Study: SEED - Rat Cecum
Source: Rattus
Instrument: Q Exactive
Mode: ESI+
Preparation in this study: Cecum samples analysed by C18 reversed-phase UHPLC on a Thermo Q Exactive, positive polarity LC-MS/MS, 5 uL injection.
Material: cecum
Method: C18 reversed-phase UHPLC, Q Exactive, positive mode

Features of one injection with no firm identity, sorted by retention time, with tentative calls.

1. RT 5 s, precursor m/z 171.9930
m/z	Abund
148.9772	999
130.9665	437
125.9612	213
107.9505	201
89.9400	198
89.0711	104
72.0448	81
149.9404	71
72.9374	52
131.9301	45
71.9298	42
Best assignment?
Likely inorganic or metal-containing ion.

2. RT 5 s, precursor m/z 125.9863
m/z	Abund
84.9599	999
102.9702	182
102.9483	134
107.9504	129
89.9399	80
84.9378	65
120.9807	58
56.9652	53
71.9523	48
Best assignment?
Likely inorganic or metal-containing ion.

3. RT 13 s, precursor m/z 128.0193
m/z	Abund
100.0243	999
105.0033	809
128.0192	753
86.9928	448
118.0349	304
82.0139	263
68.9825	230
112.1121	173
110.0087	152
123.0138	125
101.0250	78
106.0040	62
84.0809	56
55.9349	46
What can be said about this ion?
Likely magnesium adduct ion: MgC3H6NO3+.

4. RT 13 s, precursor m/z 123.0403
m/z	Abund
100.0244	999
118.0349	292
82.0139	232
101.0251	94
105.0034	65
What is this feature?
Likely magnesium adduct ion: MgC4H7N2O+.

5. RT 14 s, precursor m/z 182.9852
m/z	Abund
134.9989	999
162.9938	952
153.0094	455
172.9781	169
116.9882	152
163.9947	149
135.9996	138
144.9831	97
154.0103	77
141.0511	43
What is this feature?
Likely inorganic or metal-containing ion. This scan alone may not settle the call.

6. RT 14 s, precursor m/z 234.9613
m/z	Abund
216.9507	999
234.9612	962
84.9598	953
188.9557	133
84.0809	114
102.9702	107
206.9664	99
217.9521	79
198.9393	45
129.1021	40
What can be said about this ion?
Likely inorganic or metal-containing ion.

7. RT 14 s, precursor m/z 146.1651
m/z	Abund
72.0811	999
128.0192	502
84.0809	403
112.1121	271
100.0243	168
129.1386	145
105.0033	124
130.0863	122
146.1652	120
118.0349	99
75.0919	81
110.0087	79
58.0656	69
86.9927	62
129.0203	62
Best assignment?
[M+H]+ of C7H19N3: spermidine, NCCCCNCCCN. Some main peaks are unassigned, so the spectrum may be mixed.

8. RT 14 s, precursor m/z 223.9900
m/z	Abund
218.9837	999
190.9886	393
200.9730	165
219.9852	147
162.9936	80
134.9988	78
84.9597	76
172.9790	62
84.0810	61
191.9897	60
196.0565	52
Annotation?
Likely metal adduct ion.

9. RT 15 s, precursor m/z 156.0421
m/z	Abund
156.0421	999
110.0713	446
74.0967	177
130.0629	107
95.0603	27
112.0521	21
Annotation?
Likely inorganic or metal-containing ion. This scan alone may not settle the call.

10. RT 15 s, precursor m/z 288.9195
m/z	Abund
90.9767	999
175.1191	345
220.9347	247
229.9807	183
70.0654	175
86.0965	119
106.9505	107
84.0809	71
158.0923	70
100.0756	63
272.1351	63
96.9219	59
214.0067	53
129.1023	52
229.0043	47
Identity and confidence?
Likely inorganic or metal-containing ion. This scan alone may not settle the call.

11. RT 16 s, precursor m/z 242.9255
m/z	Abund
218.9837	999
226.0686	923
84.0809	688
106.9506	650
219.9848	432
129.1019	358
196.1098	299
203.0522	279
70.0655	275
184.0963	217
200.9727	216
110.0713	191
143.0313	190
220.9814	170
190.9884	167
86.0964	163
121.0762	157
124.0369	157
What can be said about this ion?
Likely salt cluster ion: C3HO4F3Na2K+. This scan alone may not settle the call.

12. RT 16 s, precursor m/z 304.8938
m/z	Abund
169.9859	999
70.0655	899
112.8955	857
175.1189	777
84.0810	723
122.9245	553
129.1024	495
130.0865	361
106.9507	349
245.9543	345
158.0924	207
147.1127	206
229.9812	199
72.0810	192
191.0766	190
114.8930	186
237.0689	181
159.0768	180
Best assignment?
Likely inorganic or metal-containing ion. This scan alone may not settle the call.

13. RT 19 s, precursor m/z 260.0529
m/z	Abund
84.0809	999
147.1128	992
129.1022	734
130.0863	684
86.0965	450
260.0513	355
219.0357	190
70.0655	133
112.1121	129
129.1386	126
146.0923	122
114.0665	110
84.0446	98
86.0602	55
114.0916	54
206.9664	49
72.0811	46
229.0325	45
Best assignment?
Best ion formula, uncertain: C11H11NNaO5+. This ion alone may not settle the call. Some main peaks are unassigned, so the spectrum may be mixed.

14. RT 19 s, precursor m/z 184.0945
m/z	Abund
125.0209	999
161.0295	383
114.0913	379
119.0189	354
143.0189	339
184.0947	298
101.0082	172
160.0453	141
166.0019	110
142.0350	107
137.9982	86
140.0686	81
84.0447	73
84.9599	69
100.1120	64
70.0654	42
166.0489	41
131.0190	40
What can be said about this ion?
Tentatively Carnitine, C[N+](C)(C)CC(O)CC(=O)O (C7H15NO3, [M+Na]+).
Annotated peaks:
- m/z 70.0654 C4H8N+
- m/z 84.0447 C4H6NO+
- m/z 100.1120 C6H14N+ (CHNaO3 lost)
- m/z 114.0913 C6H12NO+ (CH3NaO2 lost)
- m/z 125.0209 C4H6NaO3+ (C3H9N lost)
- m/z 140.0686 C5H11NNaO2+ (C2H4O lost)
- m/z 184.0947 C7H15NNaO3+ precursor
Structure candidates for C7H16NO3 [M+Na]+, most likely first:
- Carnitine, C[N+](C)(C)CC(O)CC(=O)O: 65%
- something else: 35%

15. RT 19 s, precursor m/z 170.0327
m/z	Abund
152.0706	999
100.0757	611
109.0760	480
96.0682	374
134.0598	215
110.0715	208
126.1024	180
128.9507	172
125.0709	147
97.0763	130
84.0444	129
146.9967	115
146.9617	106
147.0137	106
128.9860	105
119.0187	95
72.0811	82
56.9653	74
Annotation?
No annotation.
